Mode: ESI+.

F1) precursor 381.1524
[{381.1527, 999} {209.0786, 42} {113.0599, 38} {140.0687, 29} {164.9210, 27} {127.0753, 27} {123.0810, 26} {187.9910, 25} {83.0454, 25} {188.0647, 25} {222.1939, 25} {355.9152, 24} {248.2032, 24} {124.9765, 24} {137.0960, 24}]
Composition C17H26NaO8+; not identified further. This ion alone may not settle the call. Retention 3.6 min.

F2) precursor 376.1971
[{213.1123, 999}[C11H17O4+] {145.0497, 932}[C6H9O4+] {227.1280, 795}[C12H19O4+] {201.1123, 644}[C10H17O4+] {241.1438, 579}[C13H21O4+] {187.0967, 319}[C9H15O4+] {159.0654, 317}[C7H11O4+] {69.0703, 302}[C5H9+] {173.0814, 205}[C8H13O4+] {137.0598, 186}[C8H9O2+] {231.1232, 183}[C11H19O5+] {85.0285, 178}[C4H5O2+] {359.1697, 177}[C17H27O8+ (NH3 lost)] {141.0548, 164}[C7H9O3+] {115.0392, 135}[C5H7O3+] {228.1315, 134} {155.0705, 129}[C8H11O3+] {214.1160, 119} {323.1486, 116}[C17H23O6+ (2 H2O + NH3 lost)] {111.0442, 111}[C6H7O2+] {245.1388, 101}[C12H21O5+] {113.0599, 100}[C6H9O2+]]
Likely formula C17H26O8 ([M+NH4]+, ion C17H30NO8+). Estimated probability 0.89. Retention 3.6 min.

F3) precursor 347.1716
[{215.1282, 999}[C11H19O4+] {141.0913, 379}[C8H13O2+] {123.0807, 354}[C8H11O+] {111.0443, 210}[C6H7O2+] {129.0549, 146}[C6H9O3+] {69.0703, 140}[C5H9+] {201.1124, 122}[C10H17O4+] {95.0857, 122}[C7H11+] {216.1315, 119} {115.0392, 107}[C5H7O3+] {81.0702, 105}[C6H9+] {283.1084, 97} {101.0599, 92}[C5H9O2+] {187.0966, 90}[C9H15O4+] {159.1019, 82}[C8H15O3+] {151.0757, 69}[C9H11O2+] {241.0975, 62} {147.0654, 60}[C6H11O4+] {315.1347, 60} {137.0963, 54}[C9H13O+] {87.0443, 51}[C4H7O2+] {173.0810, 45}[C8H13O4+]]
Tentative composition C16H27O8+. This ion alone may not settle the call. Estimated probability 0.75. Retention 3.5 min.

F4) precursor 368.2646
[{89.0599, 999}[C4H9O2+] {133.0862, 387}[C6H13O3+] {59.0497, 340}[C3H7O+] {103.0754, 248}[C5H11O2+] {147.1019, 177}[C7H15O3+] {177.1123, 108}[C8H17O4+] {87.0442, 99}[C4H7O2+] {101.0599, 73}[C5H9O2+] {108.1278, 67} {272.1002, 64} {90.9769, 61} {336.8466, 60} {191.8089, 58} {220.1625, 57} {283.1512, 56} {298.7161, 55} {51.9496, 44}]
Likely formula C17H34O7 ([M+NH4]+, ion C17H38NO7+). Estimated probability 0.85. Retention 3.5 min.

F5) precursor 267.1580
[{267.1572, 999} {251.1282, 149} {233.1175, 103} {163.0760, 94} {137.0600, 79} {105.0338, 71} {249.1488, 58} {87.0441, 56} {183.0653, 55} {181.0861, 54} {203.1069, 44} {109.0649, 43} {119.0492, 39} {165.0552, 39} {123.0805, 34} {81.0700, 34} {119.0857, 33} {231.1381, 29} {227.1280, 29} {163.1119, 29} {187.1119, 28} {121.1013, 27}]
Losses from the precursor: 2 H2O to 231.1381. Low-mass fragments fit 163.1119 C11H15O+, 137.0600 C8H9O2+, 123.0805 C8H11O+, 121.1013 C9H13+, 119.0857 C9H11+, 109.0649 C7H9O+, 87.0441 C4H7O2+, 81.0700 C6H9+. Retention 3.5 min.

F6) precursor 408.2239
[{173.0811, 999}[C8H13O4+] {373.1861, 882}[C18H29O8+ (H2O + NH3 lost)] {115.0392, 718}[C5H7O3+] {201.1123, 629}[C10H17O4+] {87.0443, 489}[C4H7O2+] {259.1545, 302}[C13H23O5+] {69.0703, 205}[C5H9+] {215.1284, 192}[C11H19O4+] {374.1898, 172} {113.0600, 123}[C6H9O2+] {155.0706, 111}[C8H11O3+] {111.0443, 110}[C6H7O2+] {187.0967, 94}[C9H15O4+] {229.1438, 90}[C12H21O4+] {174.0845, 75} {129.0548, 71}[C6H9O3+] {145.0497, 62}[C6H9O4+] {373.2232, 61} {202.1159, 51} {213.1123, 49}[C11H17O4+] {127.0756, 46}[C7H11O2+] {260.1582, 45}]
Likely formula C18H30O9 ([M+NH4]+, ion C18H34NO9+). This scan alone may not settle the call. Estimated probability 0.76. Retention 3.5 min.

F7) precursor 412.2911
[{89.0599, 999}[C4H9O2+] {133.0862, 644}[C6H13O3+] {87.0443, 160}[C4H7O2+] {59.0497, 139}[C3H7O+] {103.0756, 77}[C5H11O2+] {147.1019, 60}[C7H15O3+] {177.1123, 54}[C8H17O4+]]
Likely formula C19H38O8 ([M+NH4]+, ion C19H42NO8+). Estimated probability 0.82. Retention 3.5 min.

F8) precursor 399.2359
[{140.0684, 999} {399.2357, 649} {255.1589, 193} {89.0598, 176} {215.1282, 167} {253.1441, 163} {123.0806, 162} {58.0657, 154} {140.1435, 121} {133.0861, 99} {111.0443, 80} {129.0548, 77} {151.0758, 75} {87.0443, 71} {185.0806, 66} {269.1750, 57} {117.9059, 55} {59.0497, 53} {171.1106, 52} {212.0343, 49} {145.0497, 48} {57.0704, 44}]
Tentative composition C19H36NaO7+. This ion alone may not settle the call. Much of the strong signal is not assigned to this ion. Retention 3.5 min.

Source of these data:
Sample origin: Mus musculus
Instrument: Q Exactive
Sample: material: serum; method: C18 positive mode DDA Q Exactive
Study: Maternal Infant Mouse Antibiotics
Accession: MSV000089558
